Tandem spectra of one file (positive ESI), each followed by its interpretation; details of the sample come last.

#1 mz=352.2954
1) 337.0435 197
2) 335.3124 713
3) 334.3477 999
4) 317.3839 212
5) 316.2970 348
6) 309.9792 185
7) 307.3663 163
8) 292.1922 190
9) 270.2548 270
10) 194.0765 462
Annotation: The ion is C20H38N3O2+. A better scan would help confirm this. Much of the strong signal is not assigned to this ion. Elutes at 594 s.

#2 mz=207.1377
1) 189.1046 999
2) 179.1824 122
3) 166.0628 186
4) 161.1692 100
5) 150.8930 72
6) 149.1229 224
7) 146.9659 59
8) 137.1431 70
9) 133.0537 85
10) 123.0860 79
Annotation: The ion is C13H19O2+. A better scan would help confirm this. Much of the strong signal is not assigned to this ion. Elutes at 517 s.

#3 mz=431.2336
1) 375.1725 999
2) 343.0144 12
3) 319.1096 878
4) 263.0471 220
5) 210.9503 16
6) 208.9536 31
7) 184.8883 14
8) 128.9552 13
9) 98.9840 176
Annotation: Precursor loses C4H8 to 375.1725. Formula candidates: C25H36O4P+ 0.35. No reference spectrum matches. Elutes at 503 s.

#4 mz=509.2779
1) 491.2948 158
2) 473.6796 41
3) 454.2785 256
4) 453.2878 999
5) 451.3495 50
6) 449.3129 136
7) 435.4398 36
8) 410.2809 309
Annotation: C29H43NaO4P+; most likely C29H43O4P as [M+Na]+. No structure assigned. Class: Organic phosphoric acids and derivatives. This ion alone may not settle the call. (p = 0.88). Elutes at 547 s.

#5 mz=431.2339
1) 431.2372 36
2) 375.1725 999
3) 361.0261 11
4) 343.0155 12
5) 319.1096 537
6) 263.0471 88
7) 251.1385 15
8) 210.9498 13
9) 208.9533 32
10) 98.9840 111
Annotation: Precursor loses C4H8 to 375.1725. Formula candidates: C25H36O4P+ 0.25. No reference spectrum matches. Elutes at 565 s.

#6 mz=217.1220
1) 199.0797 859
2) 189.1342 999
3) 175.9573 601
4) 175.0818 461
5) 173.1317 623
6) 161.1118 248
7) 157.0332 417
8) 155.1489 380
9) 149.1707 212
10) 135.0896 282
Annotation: The ion is C14H17O2+. A better scan would help confirm this. Much of the strong signal is not assigned to this ion. Elutes at 519 s.

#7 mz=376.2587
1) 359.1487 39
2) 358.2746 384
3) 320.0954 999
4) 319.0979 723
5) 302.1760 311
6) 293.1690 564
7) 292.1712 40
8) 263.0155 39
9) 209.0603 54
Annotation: Best ion formula, uncertain: C21H34N3O3+. This ion alone may not settle the call. Elutes at 545 s.

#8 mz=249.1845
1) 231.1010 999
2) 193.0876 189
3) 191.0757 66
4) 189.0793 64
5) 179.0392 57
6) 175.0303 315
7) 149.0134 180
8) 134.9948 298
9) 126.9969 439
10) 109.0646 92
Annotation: The ion is C16H25O2+. A better scan would help confirm this. Much of the strong signal is not assigned to this ion. Elutes at 525 s.

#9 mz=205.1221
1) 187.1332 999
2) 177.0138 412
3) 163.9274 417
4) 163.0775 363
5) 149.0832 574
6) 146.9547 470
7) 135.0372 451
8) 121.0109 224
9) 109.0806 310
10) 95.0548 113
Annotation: Best ion formula, uncertain: C13H17O2+. A better scan would help confirm this. Much of the strong signal is not assigned to this ion. Elutes at 541 s.

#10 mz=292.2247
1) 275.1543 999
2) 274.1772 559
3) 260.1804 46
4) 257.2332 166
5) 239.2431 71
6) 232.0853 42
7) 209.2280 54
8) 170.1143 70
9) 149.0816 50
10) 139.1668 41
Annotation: Best ion formula, uncertain: C16H31NNaO2+. This ion alone may not settle the call. Much of the strong signal is not assigned to this ion. Elutes at 559 s.

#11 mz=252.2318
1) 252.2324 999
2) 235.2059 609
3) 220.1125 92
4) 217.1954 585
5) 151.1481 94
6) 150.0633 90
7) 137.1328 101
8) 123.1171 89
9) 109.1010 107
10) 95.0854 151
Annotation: Precursor loses NH3 to 235.2059, H2O + NH3 to 217.1954. Peaks explained: 235.2059 C16H27O+, 217.1954 C16H25+, 109.1010 C8H13+, 95.0854 C7H11+. C16H30NO+; most likely C16H29NO as [M+H]+. No structure assigned. Class: Fatty Acyls. (p = 0.84). Elutes at 599 s.

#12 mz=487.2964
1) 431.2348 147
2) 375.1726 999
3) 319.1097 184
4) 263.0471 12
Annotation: Precursor loses C4H8 to 431.2348. Fragments: 431.2348 C25H36O4P+, 375.1726 C21H28O4P+, 319.1097 C17H20O4P+. [M+H]+ of C29H43O4P; best candidate, uncertain: CC(C)(C)c1cc2c(c(C(C)(C)C)c1)OP(=O)(O)Oc1c(cc(C(C)(C)C)cc1C(C)(C)C)C2. (p = 0.54). Elutes at 536 s.
Candidates for C29H43O4P [M+H]+, with the chance of each: CC(C)(C)c1cc2c(c(C(C)(C)C)c1)OP(=O)(O)Oc1c(cc(C(C)(C)C)cc1C(C)(C)C)C2, p=54%; CC(C)(C)c1ccc2c(C(C)(C)C)c1Cc1c(C(C)(C)C)ccc(c1C(C)(C)C)OP(=O)(O)O2, p=4%; COP1(=O)Oc2c(cc(C(C)(C)C)cc2C(C)(C)C)-c2cc(C(C)(C)C)cc(C(C)(C)C)c2O1, p=4%; CC(C)(C)c1cc2c(c(C(C)(C)C)c1)Cc1c(cc(C(C)(C)C)cc1C(C)(C)C)OP(=O)(O)O2, p=4%; not listed, p=34%

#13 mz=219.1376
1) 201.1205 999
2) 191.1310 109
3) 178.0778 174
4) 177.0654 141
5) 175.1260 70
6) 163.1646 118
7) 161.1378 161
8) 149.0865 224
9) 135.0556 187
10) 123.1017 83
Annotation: Best ion formula, uncertain: C14H19O2+. A better scan would help confirm this. Much of the strong signal is not assigned to this ion. Elutes at 565 s.

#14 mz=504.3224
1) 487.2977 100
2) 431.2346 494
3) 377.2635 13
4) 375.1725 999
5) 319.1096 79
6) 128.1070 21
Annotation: Precursor loses NH3 to 487.2977. Fragment formulas: 487.2977 C29H44O4P+, 431.2346 C25H36O4P+, 375.1725 C21H28O4P+. Best ion formula, uncertain: C29H47NO4P+. (p = 0.59). Elutes at 499 s.
Candidates for C29H43O4P [M+NH4]+, with the chance of each: CC(C)(C)c1cc2c(c(C(C)(C)C)c1)OP(=O)(O)Oc1c(cc(C(C)(C)C)cc1C(C)(C)C)C2, p=47%; not listed, p=53%

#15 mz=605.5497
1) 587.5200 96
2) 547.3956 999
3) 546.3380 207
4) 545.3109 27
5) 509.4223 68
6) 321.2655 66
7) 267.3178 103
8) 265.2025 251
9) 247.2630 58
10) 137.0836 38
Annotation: Best ion formula, uncertain: C39H73O4+. A better scan would help confirm this. Much of the strong signal is not assigned to this ion. Elutes at 584 s.

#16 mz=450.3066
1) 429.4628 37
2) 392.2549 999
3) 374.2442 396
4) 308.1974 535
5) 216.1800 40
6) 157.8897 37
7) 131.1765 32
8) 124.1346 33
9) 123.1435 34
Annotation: No formula scored well. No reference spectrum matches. Elutes at 608 s.

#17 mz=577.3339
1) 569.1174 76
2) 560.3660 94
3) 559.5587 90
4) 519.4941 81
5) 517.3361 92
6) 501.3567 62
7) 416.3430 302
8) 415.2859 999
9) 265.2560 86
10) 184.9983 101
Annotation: C30H50NaO9+; most likely C30H50O9 as [M+Na]+. No structure assigned. A better scan would help confirm this. (p = 0.90). Elutes at 535 s.
Candidates for C30H50O9 [M+Na]+, with the chance of each: CC(CCC(=O)OC1OC(CO)C(O)C(O)C1O)C1CCC2C3C(O)CC4CC(O)CCC4(C)C3CCC12C, p=6%; deoxycholayl-24-galactoside, CC(CCC(=O)OC1OC(CO)C(O)C(O)C1O)C1CCC2C3CCC4CC(O)CCC4(C)C3CC(O)C12C, p=4%; not listed, p=90%

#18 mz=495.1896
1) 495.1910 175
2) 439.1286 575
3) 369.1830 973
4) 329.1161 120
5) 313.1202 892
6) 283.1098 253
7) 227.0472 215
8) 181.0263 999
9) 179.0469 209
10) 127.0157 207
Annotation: Precursor loses C4H8 to 439.1286. Formula candidates: C21H37O9P2+ 0.62. The first would be C21H36O9P2 as [M+H]+. If C21H37O9P2+: assigned ions: 439.1286 C17H29O9P2+, 369.1830 C19H30O5P+, 313.1202 C15H22O5P+, 181.0263 C5H10O5P+. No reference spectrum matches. Elutes at 575 s.

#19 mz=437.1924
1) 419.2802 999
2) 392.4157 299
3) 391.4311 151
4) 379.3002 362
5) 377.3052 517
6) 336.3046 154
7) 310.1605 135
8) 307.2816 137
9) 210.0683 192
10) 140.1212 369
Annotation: Best ion formula, uncertain: C24H30NaO6+. A better scan would help confirm this. Elutes at 550 s.

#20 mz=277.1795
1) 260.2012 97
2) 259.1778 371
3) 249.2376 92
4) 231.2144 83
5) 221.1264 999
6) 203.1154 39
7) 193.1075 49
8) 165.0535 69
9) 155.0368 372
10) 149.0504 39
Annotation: The ion is C17H25O3+. A better scan would help confirm this. Much of the strong signal is not assigned to this ion. Elutes at 616 s.

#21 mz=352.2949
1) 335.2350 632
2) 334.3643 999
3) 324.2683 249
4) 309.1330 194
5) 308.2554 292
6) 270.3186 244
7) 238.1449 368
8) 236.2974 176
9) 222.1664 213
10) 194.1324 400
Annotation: Best ion formula, uncertain: C20H38N3O2+. A better scan would help confirm this. Much of the strong signal is not assigned to this ion. Elutes at 534 s.

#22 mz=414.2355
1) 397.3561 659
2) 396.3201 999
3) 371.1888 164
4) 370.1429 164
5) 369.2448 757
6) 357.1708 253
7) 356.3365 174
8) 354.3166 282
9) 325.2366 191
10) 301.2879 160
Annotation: Best ion formula, uncertain: C21H33N3NaO4+. This ion alone may not settle the call. Elutes at 622 s.

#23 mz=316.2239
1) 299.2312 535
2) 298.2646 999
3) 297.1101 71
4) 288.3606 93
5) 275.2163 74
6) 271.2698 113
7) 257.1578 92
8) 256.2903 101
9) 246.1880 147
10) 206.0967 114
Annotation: Best ion formula, uncertain: C18H31NNaO2+. This ion alone may not settle the call. Elutes at 530 s.

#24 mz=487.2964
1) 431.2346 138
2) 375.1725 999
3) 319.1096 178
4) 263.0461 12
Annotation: Precursor loses C4H8 to 431.2346. Fragments: 431.2346 C25H36O4P+, 375.1725 C21H28O4P+, 319.1096 C17H20O4P+. [M+H]+ of C29H43O4P; best candidate, uncertain: CC(C)(C)c1cc2c(c(C(C)(C)C)c1)OP(=O)(O)Oc1c(cc(C(C)(C)C)cc1C(C)(C)C)C2. Class: Organic phosphoric acids and derivatives. (p = 0.54). Elutes at 596 s.
Candidates for C29H43O4P [M+H]+, with the chance of each: CC(C)(C)c1cc2c(c(C(C)(C)C)c1)OP(=O)(O)Oc1c(cc(C(C)(C)C)cc1C(C)(C)C)C2, p=54%; CC(C)(C)c1ccc2c(C(C)(C)C)c1Cc1c(C(C)(C)C)ccc(c1C(C)(C)C)OP(=O)(O)O2, p=4%; COP1(=O)Oc2c(cc(C(C)(C)C)cc2C(C)(C)C)-c2cc(C(C)(C)C)cc(C(C)(C)C)c2O1, p=4%; CC(C)(C)c1cc2c(c(C(C)(C)C)c1)Cc1c(cc(C(C)(C)C)cc1C(C)(C)C)OP(=O)(O)O2, p=4%; not listed, p=34%

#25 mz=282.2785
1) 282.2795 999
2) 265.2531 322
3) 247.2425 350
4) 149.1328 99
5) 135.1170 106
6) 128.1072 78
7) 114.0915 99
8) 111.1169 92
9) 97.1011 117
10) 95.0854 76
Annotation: Precursor loses NH3 to 265.2531, H2O + NH3 to 247.2425. Peaks explained: 265.2531 C18H33O+, 247.2425 C18H31+, 149.1328 C11H17+, 135.1170 C10H15+, 114.0915 C6H12NO+, 97.1011 C7H13+. A weak lead: FA 18:1 amide, C18H35NO, [M+H]+. (p = 0.61). Elutes at 527 s.

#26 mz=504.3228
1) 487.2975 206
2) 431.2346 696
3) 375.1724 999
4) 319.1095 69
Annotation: Precursor loses NH3 to 487.2975. Main product ions: 487.2975 C29H44O4P+, 431.2346 C25H36O4P+, 375.1724 C21H28O4P+, 319.1095 C17H20O4P+. Best ion formula, uncertain: C29H47NO4P+. (p = 0.59). Elutes at 561 s.
Candidates for C29H43O4P [M+NH4]+, with the chance of each: CC(C)(C)c1cc2c(c(C(C)(C)C)c1)OP(=O)(O)Oc1c(cc(C(C)(C)C)cc1C(C)(C)C)C2, p=47%; not listed, p=53%

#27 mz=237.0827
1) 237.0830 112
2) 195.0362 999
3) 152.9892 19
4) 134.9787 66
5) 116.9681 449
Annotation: Reads as calcium adduct ion (CaC8H21O3S+). (p = 0.93). Elutes at 609 s.

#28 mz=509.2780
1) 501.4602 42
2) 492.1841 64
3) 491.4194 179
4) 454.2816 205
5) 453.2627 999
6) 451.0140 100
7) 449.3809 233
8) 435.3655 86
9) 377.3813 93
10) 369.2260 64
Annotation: The ion is C29H43NaO4P+. This ion alone may not settle the call. Elutes at 613 s.

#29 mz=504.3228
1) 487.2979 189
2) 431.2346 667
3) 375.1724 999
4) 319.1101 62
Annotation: Precursor loses NH3 to 487.2979. Fragment formulas: 431.2346 C25H36O4P+, 375.1724 C21H28O4P+. Best ion formula, uncertain: C29H47NO4P+. (p = 0.59). Elutes at 623 s.
Candidates for C29H43O4P [M+NH4]+, with the chance of each: CC(C)(C)c1cc2c(c(C(C)(C)C)c1)OP(=O)(O)Oc1c(cc(C(C)(C)C)cc1C(C)(C)C)C2, p=47%; not listed, p=53%

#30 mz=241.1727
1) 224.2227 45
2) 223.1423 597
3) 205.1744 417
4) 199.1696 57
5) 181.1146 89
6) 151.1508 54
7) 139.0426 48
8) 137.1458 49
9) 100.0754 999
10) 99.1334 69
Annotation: The ion is C13H25N2S+. A better scan would help confirm this. Much of the strong signal is not assigned to this ion. Elutes at 604 s.

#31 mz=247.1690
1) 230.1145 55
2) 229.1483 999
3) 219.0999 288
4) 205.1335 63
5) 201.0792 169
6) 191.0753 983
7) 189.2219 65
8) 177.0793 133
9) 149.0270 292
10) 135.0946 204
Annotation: The ion is C16H23O2+. A better scan would help confirm this. Much of the strong signal is not assigned to this ion. Elutes at 560 s.

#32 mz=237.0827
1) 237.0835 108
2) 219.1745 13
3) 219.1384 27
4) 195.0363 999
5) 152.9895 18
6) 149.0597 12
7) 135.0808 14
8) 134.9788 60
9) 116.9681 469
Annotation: Reads as calcium adduct ion (CaC8H21O3S+). (p = 0.93). Elutes at 550 s.

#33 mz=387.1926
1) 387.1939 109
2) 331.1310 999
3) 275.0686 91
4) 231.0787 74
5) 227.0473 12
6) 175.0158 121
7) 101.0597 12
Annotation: Precursor loses C4H8 to 331.1310. Formula candidates: C19H32O6P+ 0.35. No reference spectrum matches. Elutes at 578 s.

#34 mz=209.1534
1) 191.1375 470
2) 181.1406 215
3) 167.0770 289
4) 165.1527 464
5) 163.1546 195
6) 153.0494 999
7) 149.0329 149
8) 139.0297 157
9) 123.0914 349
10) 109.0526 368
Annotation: The ion is C13H21O2+. A better scan would help confirm this. Much of the strong signal is not assigned to this ion. Elutes at 572 s.

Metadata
Organism or sample type: Homo sapiens
MS platform: LTQ Orbitrap Velos
This injection: treatment: MERS-CoV delta16 mutant infection; material: Calu-3 2B4 cells; method: lipidomics, positive mode; time: 7 hours
Dataset: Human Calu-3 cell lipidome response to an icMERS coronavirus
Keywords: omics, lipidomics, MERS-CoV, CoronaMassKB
